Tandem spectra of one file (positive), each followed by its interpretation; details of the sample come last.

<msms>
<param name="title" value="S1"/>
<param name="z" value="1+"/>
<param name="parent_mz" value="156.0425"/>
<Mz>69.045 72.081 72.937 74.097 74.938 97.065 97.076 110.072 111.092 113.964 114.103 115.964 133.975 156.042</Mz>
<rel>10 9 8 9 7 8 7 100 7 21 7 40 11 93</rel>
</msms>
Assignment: Ion formula probably C3H11NO4P+. This spectrum alone may not be enough to confirm it. Some main peaks are unassigned, so the spectrum may be mixed. Eluted at 8.3 min.

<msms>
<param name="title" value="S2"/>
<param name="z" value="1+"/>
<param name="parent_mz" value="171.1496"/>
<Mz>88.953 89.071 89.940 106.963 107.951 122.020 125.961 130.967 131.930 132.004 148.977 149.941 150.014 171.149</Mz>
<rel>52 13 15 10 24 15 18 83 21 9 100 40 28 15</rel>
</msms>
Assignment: Ion formula probably C9H19N2O+. A better scan would help confirm this. Some main peaks are unassigned, so the spectrum may be mixed. Eluted at 8.4 min.

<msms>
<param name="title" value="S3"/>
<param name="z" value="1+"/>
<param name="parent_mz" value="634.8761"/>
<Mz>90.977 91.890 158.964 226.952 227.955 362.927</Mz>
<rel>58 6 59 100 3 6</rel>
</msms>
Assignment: Likely inorganic or metal-containing ion. Eluted at 8.2 min.

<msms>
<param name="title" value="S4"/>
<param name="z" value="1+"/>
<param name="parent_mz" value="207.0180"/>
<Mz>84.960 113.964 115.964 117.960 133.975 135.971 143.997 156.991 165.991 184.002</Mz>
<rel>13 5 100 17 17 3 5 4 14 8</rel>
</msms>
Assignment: Likely inorganic or metal-containing ion. Eluted at 8.3 min.

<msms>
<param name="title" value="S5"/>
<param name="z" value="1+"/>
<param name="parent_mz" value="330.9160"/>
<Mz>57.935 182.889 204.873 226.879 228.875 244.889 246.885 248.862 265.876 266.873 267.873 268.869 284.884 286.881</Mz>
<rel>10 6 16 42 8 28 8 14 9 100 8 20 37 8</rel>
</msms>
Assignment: Likely inorganic or metal-containing ion. Eluted at 8.3 min.

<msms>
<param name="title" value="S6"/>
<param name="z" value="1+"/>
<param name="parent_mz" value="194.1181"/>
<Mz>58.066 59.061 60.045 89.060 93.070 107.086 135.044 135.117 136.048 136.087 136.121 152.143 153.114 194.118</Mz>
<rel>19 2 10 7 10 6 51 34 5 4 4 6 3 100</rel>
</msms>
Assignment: Ion formula probably C11H16NO2+. Eluted at 8.2 min.
Annotated peaks: 58.066 = C3H8N+ | 60.045 = C2H6NO+ | 93.070 = C7H9+ | 107.086 = C8H11+ loss of C3H5NO2 | 135.044 = C8H7O2+ loss of C3H9N | 135.117 = C10H15+ loss of CHNO2 | 194.118 = precursor
Structure candidates, most likely first: (3-carboxyphenyl)methyl-trimethylazanium, C[N+](C)(C)Cc1cccc(C(=O)O)c1 as [M]+, p=0.30 | (4-carboxyphenyl)methyl-trimethylazanium, C[N+](C)(C)Cc1ccc(C(=O)O)cc1 as [M]+, p=0.17 | 1,3-Benzodioxolylbutanamine, CCC(N)Cc1ccc2c(c1)OCO2 as [M+H]+, p=0.07 | not listed, p=0.46

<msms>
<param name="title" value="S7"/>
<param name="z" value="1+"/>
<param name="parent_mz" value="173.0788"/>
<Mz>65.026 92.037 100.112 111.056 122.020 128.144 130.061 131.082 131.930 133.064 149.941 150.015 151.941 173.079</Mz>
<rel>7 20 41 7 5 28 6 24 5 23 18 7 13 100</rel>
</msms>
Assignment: Ion formula probably C6H14NaO4+. This spectrum alone may not be enough to confirm it. Some main peaks are unassigned, so the spectrum may be mixed. Eluted at 8.3 min.

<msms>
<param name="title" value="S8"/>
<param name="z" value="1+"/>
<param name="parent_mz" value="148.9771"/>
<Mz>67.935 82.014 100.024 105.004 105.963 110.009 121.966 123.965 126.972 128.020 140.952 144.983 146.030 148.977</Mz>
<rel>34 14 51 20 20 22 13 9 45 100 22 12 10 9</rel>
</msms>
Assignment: Likely inorganic or metal-containing ion. A better scan would help confirm this. Eluted at 8.5 min.
